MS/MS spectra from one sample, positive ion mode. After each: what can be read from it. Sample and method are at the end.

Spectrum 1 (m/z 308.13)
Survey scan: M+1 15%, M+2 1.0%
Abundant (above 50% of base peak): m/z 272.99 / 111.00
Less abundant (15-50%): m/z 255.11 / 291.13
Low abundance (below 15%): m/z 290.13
Ion formula probably C12H22NO8+. This spectrum alone may not be enough to confirm it. Retention 14.1 min. Energy setting: 35.

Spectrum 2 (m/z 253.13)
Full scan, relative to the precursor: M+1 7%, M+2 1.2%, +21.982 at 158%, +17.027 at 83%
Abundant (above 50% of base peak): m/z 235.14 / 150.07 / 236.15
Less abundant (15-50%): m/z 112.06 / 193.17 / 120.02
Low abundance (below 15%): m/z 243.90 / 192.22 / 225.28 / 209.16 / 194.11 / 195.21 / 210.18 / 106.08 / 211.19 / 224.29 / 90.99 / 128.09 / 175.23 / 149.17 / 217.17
Ion formula probably C10H21O7+. This spectrum alone may not be enough to confirm it. Retention 14.1 min. Energy setting: 35.

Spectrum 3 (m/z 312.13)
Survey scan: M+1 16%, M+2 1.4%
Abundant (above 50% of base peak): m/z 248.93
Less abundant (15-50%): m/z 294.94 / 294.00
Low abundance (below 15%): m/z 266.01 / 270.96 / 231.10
Ion formula probably C12H18N5O5+. This spectrum alone may not be enough to confirm it. Retention 14.3 min. Energy setting: 35.

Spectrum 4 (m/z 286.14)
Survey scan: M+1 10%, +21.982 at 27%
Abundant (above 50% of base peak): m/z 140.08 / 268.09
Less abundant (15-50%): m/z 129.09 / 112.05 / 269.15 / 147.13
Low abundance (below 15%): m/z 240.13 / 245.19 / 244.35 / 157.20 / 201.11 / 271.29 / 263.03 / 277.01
Ion formula probably C12H20N3O5+. This spectrum alone may not be enough to confirm it. Retention 14.1 min. Energy setting: 35.

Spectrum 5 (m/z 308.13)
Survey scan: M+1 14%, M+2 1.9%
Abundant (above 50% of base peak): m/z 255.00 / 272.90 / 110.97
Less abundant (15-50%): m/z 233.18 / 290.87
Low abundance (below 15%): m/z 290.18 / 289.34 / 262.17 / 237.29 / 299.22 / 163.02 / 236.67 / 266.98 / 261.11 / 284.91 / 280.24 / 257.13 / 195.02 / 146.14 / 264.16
Ion formula probably C12H22NO8+. This spectrum alone may not be enough to confirm it. Retention 14.3 min. Energy setting: 35.

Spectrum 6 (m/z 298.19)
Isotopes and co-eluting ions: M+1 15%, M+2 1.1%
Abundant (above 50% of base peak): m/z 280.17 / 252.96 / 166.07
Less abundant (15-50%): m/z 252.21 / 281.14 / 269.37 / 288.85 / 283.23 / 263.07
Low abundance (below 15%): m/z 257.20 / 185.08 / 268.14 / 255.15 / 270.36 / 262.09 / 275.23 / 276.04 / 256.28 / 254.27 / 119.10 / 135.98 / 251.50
Ion formula probably C12H28NO7+. This spectrum alone may not be enough to confirm it. Retention 14.0 min. Energy setting: 35.

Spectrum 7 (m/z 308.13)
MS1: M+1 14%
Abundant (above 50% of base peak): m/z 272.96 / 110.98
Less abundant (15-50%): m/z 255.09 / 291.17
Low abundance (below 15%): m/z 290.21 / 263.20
Ion formula probably C12H22NO8+. This spectrum alone may not be enough to confirm it. Retention 14.1 min. Energy setting: 35.

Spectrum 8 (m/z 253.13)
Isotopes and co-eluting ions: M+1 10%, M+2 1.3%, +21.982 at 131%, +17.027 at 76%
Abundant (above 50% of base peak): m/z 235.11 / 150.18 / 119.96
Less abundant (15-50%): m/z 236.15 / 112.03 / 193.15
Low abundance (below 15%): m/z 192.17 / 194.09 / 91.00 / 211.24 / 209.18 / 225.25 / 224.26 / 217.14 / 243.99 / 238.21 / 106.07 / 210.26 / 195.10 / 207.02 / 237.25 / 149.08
Ion formula probably C10H21O7+. This spectrum alone may not be enough to confirm it. Retention 14.1 min. Energy setting: 35.

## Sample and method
Listed for the study as a whole: Medicago truncatula, blank sample
MS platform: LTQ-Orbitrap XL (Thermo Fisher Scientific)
Sample: treatment: 34S-labeled; cultivar: Jemalong A17; tissue: shoot
Study: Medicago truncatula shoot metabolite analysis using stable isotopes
